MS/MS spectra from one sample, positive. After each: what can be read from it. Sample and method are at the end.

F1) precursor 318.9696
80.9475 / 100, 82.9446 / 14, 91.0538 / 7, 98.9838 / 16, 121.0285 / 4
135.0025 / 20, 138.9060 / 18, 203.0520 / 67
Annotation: Likely inorganic or metal-containing ion. This scan alone may not settle the call. Confidence 0.78. Retention 9.4 min.

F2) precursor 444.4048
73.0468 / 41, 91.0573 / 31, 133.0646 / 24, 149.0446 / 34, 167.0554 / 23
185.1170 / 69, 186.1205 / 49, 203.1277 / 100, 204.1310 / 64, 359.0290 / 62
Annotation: C26H54NO4+; most likely C26H50O4 as [M+NH4]+. No structure assigned. Much of the strong signal is not assigned to this ion. Retention 9.4 min.

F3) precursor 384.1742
53.9711 / 5, 59.0492 / 11 [C3H7O+], 102.0910 / 7 [C5H12NO+], 158.1172 / 10 [C8H16NO2+], 203.0522 / 16 [C12H11OS+]
204.0563 / 17 [C15H8O+•], 224.2094 / 5, 253.0791 / 100 [C15H13N2S+], 279.0948 / 18 [C17H15N2S+], 384.1752 / 20 [precursor]
Annotation: Likely Quetiapine, OCCOCCN1CCN(C2=Nc3ccccc3Sc3ccccc32)CC1 (C21H25N3O2S, [M+H]+). Likely class: Benzothiazepines. Confidence 0.71. Retention 9.4 min.
Chance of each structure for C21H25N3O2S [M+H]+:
0.71 Quetiapine, OCCOCCN1CCN(C2=Nc3ccccc3Sc3ccccc32)CC1
0.29 not listed

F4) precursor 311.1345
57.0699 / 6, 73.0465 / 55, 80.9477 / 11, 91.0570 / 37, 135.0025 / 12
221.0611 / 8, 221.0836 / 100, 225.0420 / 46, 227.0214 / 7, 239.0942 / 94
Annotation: Likely siloxane background ion. Confidence 0.95. Retention 9.4 min.

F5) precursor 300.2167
81.0697 / 10 [C6H9+], 86.0962 / 100 [C5H12N+], 102.0910 / 11 [C5H12NO+], 112.1118 / 6 [C7H14N+], 115.0386 / 7 [C5H7O3+]
123.1165 / 38 [C9H15+], 143.0938 / 7, 202.1069 / 6 [C9H16NO4+ (C7H14 lost)], 216.1227 / 5 [C10H18NO4+ (C6H12 lost)], 300.2166 / 13 [precursor]
Annotation: Tentative composition C16H30NO4+. Confidence 0.78. Retention 9.4 min.
Chance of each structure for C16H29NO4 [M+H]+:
0.04 CC(=O)CCC(=O)OC1CC(C)(C)N(CCO)C(C)(C)C1
0.04 CCN1C(C)(C)CC(OC(=O)CCCC(=O)O)CC1(C)C (in silico)
0.03 CCN1C(C)(C)CC(OC(=O)CCC(=O)OC)CC1(C)C
0.89 not listed

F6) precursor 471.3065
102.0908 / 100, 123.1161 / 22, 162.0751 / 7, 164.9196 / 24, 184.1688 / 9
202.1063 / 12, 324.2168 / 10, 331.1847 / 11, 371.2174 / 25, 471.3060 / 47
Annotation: Formula candidates: C24H43N2O7+ 0.54. Under C24H43N2O7+: fragments: 371.2174 C18H31N2O6+, 331.1847 C15H27N2O6+, 324.2168 C18H30NO4+, 202.1063 C9H16NO4+, 184.1688 C11H22NO+, 162.0751 C6H12NO4+, 123.1161 C9H15+, 102.0908 C5H12NO+. Retention 9.4 min.

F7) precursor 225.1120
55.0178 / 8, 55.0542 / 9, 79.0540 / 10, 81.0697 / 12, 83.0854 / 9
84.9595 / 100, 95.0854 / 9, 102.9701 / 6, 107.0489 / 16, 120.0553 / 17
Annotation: Tentative composition C12H17O4+. Much of the strong signal is not assigned to this ion. Retention 9.5 min.

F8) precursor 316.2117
84.0808 / 5 [C5H10N+], 85.0284 / 10 [C4H5O2+], 85.0648 / 6 [C5H9O+], 102.0913 / 62 [C5H12NO+], 115.0390 / 7 [C5H7O3+]
123.1168 / 20 [C9H15+], 159.0650 / 19 [C7H11O4+], 176.0916 / 32 [C7H14NO4+], 216.1229 / 100 [C10H18NO4+], 316.2115 / 33 [precursor]
Annotation: [M+H]+ of C16H29NO5; best candidate, uncertain: COC(=O)CCC(=O)OCCN1C(C)(C)CC(O)CC1(C)C. Confidence 0.50. Retention 9.5 min.
Chance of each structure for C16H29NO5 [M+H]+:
0.50 COC(=O)CCC(=O)OCCN1C(C)(C)CC(O)CC1(C)C
0.06 C=C(CC(=O)OC)OOCCN1C(C)(C)CC(O)CC1(C)C
0.03 COC(=O)CCC(=O)OCCN1C(C)(C)CCC(O)C1(C)C
0.41 not listed

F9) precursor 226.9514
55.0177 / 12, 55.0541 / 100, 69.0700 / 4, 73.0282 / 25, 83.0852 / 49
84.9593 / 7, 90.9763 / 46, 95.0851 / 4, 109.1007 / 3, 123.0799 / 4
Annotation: No annotation. Retention 9.5 min.

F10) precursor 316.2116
85.0280 / 15 [C4H5O2+], 102.0910 / 64 [C5H12NO+], 103.0944 / 29, 123.1164 / 17 [C9H15+], 124.1200 / 17
159.0648 / 20 [C7H11O4+], 176.0914 / 27 [C7H14NO4+], 177.0945 / 22, 216.1230 / 56 [C10H18NO4+], 217.1262 / 100
Annotation: The ion is C16H30NO5+. Confidence 0.95. Retention 9.5 min.

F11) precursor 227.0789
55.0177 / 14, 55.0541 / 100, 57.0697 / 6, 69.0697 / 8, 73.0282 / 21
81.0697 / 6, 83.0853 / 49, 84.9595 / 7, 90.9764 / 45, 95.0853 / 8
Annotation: Small ions: 95.0853 C7H11+, 81.0697 C6H9+, 73.0282 C3H5O2+, 69.0697 C5H9+, 57.0697 C4H9+, 55.0541 C4H7+, 55.0177 C3H3O+. Retention 9.5 min.

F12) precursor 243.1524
57.0697 / 18 [C4H9+], 81.0695 / 22 [C6H9+], 84.0804 / 12 [C5H10N+], 85.0644 / 14 [C5H9O+], 102.0908 / 100 [C5H12NO+]
103.0319 / 13 [C3H7N2S+], 123.1162 / 37 [C9H15+], 143.0631 / 32 [C6H11N2S+], 145.0488 / 12, 202.1067 / 14
Annotation: C12H23N2OS+; most likely C12H22N2OS as [M+H]+. No structure assigned. Confidence 0.78. Retention 9.5 min.

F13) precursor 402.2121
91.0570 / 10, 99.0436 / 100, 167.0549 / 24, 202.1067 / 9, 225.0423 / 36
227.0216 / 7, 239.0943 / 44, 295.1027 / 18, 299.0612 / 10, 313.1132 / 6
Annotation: Likely siloxane background ion. Confidence 0.95. Retention 9.5 min.

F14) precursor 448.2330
98.9842 / 13, 117.0692 / 10 [C9H9+], 119.0851 / 100 [C9H11+], 120.0883 / 8, 133.0642 / 12 [C9H9O+]
135.0799 / 49 [C9H11O+], 149.0233 / 12 [C8H5O3+], 149.0588 / 8 [C9H9O2+], 151.0746 / 18 [C9H11O2+], 308.8429 / 8
Annotation: Tentative composition C24H34NO7+. Confidence 0.68. Retention 9.5 min.

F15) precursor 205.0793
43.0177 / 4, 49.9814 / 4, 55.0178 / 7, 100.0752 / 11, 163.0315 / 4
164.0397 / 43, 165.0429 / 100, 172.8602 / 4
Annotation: Tentative composition C11H13N2S+. This spectrum alone may not be enough to confirm it. Much of the strong signal is not assigned to this ion. Retention 9.5 min.

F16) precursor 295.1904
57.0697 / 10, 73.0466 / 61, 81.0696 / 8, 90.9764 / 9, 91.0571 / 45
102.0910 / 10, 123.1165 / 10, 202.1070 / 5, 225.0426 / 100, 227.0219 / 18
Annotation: Likely siloxane background ion. Confidence 0.95. Retention 9.5 min.

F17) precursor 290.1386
80.9475 / 11, 102.0911 / 18 [C5H12NO+], 105.0331 / 17 [C7H5O+], 123.1162 / 16 [C9H15+], 145.0497 / 9 [C6H9O4+]
148.0940 / 25, 149.0970 / 23, 168.1014 / 100 [C9H14NO2+], 202.1071 / 10 [C9H16NO4+ (C7H4 lost)], 290.1384 / 17 [precursor]
Annotation: [M+H]+ of C16H19NO4; best candidate, uncertain: Benzoylecgonine, CN1C2CCC1C(C(=O)O)C(OC(=O)c1ccccc1)C2. Likely class: Benzene and substituted derivatives. Confidence 0.57. Retention 9.5 min.
Chance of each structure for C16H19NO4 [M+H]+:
0.57 Benzoylecgonine, CN1C2CCC1C(C(=O)O)C(OC(=O)c1ccccc1)C2
0.21 Norcocaine, COC(=O)C1C2CCC(CC1OC(=O)c1ccccc1)N2
0.22 not listed

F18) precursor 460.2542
102.0908 / 26 [C5H12NO+], 123.1162 / 37 [C9H15+], 159.0646 / 24 [C7H11O4+], 167.0550 / 20 [C5H11O6+], 216.1223 / 100 [C10H18NO4+]
239.0939 / 10 [C15H13NO2+•], 240.0950 / 12, 246.1328 / 95 [C11H20NO5+], 360.1647 / 24 [C16H26NO8+], 460.2531 / 45 [precursor]
Annotation: C22H38NO9+; most likely C22H37NO9 as [M+H]+. No structure assigned. This scan alone may not settle the call. Confidence 0.74. Retention 9.5 min.
Chance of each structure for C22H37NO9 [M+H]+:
0.15 COC(=O)CCC(=O)OC1CC(C)(C)N(CCOC(=O)CCC(=O)OCCO)C(C)(C)C1 (in silico)
0.85 not listed

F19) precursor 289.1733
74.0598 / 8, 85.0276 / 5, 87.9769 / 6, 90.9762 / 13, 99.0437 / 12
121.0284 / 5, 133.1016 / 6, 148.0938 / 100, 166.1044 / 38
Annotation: Small ions: 85.0276 C4H5O2+, 74.0598 C3H8NO+. Retention 9.6 min.

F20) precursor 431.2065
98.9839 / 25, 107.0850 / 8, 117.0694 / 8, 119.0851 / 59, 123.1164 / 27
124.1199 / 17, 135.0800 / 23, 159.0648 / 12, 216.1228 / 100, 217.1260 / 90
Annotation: Small ions: 159.0648 C7H11O4+, 135.0800 C9H11O+, 123.1164 C9H15+, 119.0851 C9H11+, 117.0694 C9H9+, 107.0850 C8H11+. Retention 9.6 min.

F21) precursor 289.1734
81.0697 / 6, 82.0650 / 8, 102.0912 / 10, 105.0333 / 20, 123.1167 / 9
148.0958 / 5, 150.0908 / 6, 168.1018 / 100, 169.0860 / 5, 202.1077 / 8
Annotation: Small ions: 123.1167 C9H15+, 102.0912 C5H12NO+, 82.0650 C5H8N+, 81.0697 C6H9+. Retention 9.6 min.

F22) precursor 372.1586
73.0468 / 7, 91.0572 / 6, 101.0596 / 7, 111.0439 / 6, 123.1167 / 11 [C9H15+]
148.0504 / 11 [C7H6N3O+ (piece *Cn1nc2ccccn2c1=O)], 158.1173 / 9, 176.0815 / 100 [C9H10N3O+ (piece *CCCn1nc2ccccn2c1=O)], 216.1227 / 10, 372.1580 / 35 [precursor]
Annotation: Likely Trazodone, O=c1n(CCCN2CCN(c3cccc(Cl)c3)CC2)nc2ccccn12 (C19H22ClN5O, [M+H]+). This scan alone may not settle the call. Confidence 0.86. Retention 9.6 min.
Chance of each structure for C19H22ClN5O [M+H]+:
0.86 Trazodone, O=c1n(CCCN2CCN(c3cccc(Cl)c3)CC2)nc2ccccn12
0.14 not listed

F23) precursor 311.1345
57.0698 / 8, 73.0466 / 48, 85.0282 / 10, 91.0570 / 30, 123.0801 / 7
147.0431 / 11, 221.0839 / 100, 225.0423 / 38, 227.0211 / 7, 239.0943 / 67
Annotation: Likely siloxane background ion. Confidence 0.95. Retention 9.6 min.

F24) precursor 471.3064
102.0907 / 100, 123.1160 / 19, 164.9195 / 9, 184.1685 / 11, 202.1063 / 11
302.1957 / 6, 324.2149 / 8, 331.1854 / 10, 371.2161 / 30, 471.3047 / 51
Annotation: Formula candidates: C24H43N2O7+ 0.55. Under C24H43N2O7+: fragment formulas: 371.2161 C18H31N2O6+, 331.1854 C15H27N2O6+, 324.2149 C18H30NO4+, 302.1957 C15H28NO5+, 202.1063 C9H16NO4+, 184.1685 C11H22NO+, 123.1160 C9H15+, 102.0907 C5H12NO+. Retention 9.6 min.

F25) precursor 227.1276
55.0177 / 10 [C3H3O+], 55.0541 / 100 [C4H7+], 69.0698 / 7 [C5H9+], 73.0282 / 23 [C3H5O2+], 81.0697 / 5 [C6H9+]
83.0853 / 51 [C6H11+], 90.9763 / 9, 95.0852 / 8 [C7H11+], 107.0851 / 5 [C8H11+], 109.1009 / 8 [C8H13+]
Annotation: [M+H]+ of C12H18O4; a weak lead is 1,6-Bis(acryloyloxy)hexane, C=CC(=O)OCCCCCCOC(=O)C=C or something close to it. Confidence 0.51. Retention 9.6 min.
Chance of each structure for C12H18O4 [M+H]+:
0.18 1,6-Bis(acryloyloxy)hexane, C=CC(=O)OCCCCCCOC(=O)C=C
0.04 (3-methyl-5-prop-2-enoyloxypentyl) prop-2-enoate, C=CC(=O)OCCC(C)CCOC(=O)C=C
0.78 not listed

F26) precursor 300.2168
81.0695 / 14 [C6H9+], 86.0960 / 100 [C5H12N+], 102.0908 / 14 [C5H12NO+], 112.1115 / 9 [C7H14N+], 115.0384 / 10 [C5H7O3+]
123.1162 / 57 [C9H15+], 143.0934 / 12, 193.1375 / 8, 202.1065 / 10 [C9H16NO4+ (C7H14 lost)], 300.2160 / 12 [precursor]
Annotation: Tentative composition C16H30NO4+. Confidence 0.78. Retention 9.6 min.
Chance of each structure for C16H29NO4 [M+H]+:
0.04 CC(=O)CCC(=O)OC1CC(C)(C)N(CCO)C(C)(C)C1
0.04 CCN1C(C)(C)CC(OC(=O)CCCC(=O)O)CC1(C)C (in silico)
0.03 CCN1C(C)(C)CC(OC(=O)CCC(=O)OC)CC1(C)C
0.89 not listed

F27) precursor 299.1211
67.0539 / 15 [C5H7+], 69.0332 / 28 [C4H5O+], 85.0645 / 11 [C5H9O+], 107.0850 / 23 [C8H11+], 117.0693 / 46 [C9H9+]
135.0798 / 35 [C9H11O+], 163.0319 / 24 [C8H7N2S+], 164.0397 / 19 [C8H8N2S+•], 165.0474 / 56 [C8H9N2S+], 281.1097 / 100 [C17H17N2S+ (H2O lost)]
Annotation: C17H19N2OS+; most likely C17H18N2OS as [M+H]+. No structure assigned. This scan alone may not settle the call. Confidence 0.89. Retention 9.7 min.
Chance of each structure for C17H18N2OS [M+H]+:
0.19 Cc1ccc2nc(SCC(C)(O)c3ccccc3)[nH]c2c1
0.81 not listed

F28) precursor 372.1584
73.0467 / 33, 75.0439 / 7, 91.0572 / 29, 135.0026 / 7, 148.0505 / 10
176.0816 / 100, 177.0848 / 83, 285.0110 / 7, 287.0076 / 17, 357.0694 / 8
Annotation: [M+H]+ of C19H22ClN5O: Trazodone, O=c1n(CCCN2CCN(c3cccc(Cl)c3)CC2)nc2ccccn12. Much of the strong signal is not assigned to this ion. Retention 9.7 min.

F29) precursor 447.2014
71.0854 / 5 [C5H11+], 85.1011 / 6 [C6H13+], 99.0438 / 6 [C5H7O2+], 106.0776 / 15 [C8H10+•], 119.0853 / 100 [C9H11+]
133.0645 / 45 [C9H9O+], 149.0231 / 30 [C8H5O3+], 149.0596 / 29 [C9H9O2+], 151.0750 / 32 [C9H11O2+], 361.0280 / 6
Annotation: C24H31O8+; most likely C24H30O8 as [M+H]+. No structure assigned. Confidence 0.81. Retention 9.7 min.

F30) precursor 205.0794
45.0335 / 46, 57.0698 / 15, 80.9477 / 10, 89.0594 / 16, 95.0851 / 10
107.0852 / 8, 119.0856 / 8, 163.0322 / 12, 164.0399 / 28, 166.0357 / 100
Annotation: Tentative composition C11H13N2S+. This spectrum alone may not be enough to confirm it. Much of the strong signal is not assigned to this ion. Retention 9.7 min.

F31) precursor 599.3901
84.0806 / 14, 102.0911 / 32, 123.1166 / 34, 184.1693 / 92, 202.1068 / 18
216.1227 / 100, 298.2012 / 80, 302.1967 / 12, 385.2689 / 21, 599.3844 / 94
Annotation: Formula candidates: C31H55N2O9+ 0.58. Under C31H55N2O9+: fragments: 385.2689 C20H37N2O5+, 298.2012 C16H28NO4+, 216.1227 C10H18NO4+, 202.1068 C9H16NO4+, 184.1693 C11H22NO+, 123.1166 C9H15+, 102.0911 C5H12NO+, 84.0806 C5H10N+. Retention 9.7 min.

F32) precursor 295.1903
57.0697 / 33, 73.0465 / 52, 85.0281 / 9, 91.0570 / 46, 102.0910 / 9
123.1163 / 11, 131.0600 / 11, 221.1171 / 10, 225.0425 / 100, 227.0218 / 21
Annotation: Likely siloxane background ion. Confidence 0.95. Retention 9.7 min.

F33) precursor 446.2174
69.0333 / 22 [C4H5O+], 99.0438 / 49 [C5H7O2+], 119.0852 / 100 [C9H11+], 123.1165 / 10 [C9H15+], 129.0543 / 13 [C6H9O3+]
133.0644 / 36 [C9H9O+], 135.0801 / 14 [C9H11O+], 147.0648 / 35 [C6H11O4+], 149.0593 / 11 [C9H9O2+], 360.0292 / 11
Annotation: C24H32NO7+; most likely C24H28O7 as [M+NH4]+. No structure assigned. This scan alone may not settle the call. Confidence 0.75. Retention 9.8 min.

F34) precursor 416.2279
81.0697 / 11 [C6H9+], 119.0853 / 85 [C9H11+], 120.0887 / 45, 123.1167 / 55 [C9H15+], 142.9380 / 10
159.0648 / 13 [C7H11O4+], 202.1072 / 78 [C9H16NO4+], 216.1229 / 100 [C10H18NO4+], 284.1859 / 9, 416.2283 / 17 [precursor]
Annotation: C20H34NO8+; most likely C20H33NO8 as [M+H]+. No structure assigned. This scan alone may not settle the call. Confidence 0.85. Retention 9.8 min.

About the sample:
Organism or sample type: Homo sapiens
Mass spectrometer: Orbitrap Eclipse
Material: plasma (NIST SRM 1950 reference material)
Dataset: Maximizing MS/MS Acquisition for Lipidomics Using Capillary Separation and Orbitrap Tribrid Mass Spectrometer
Keywords: lipidomics, nanoLC, tribrid instrument
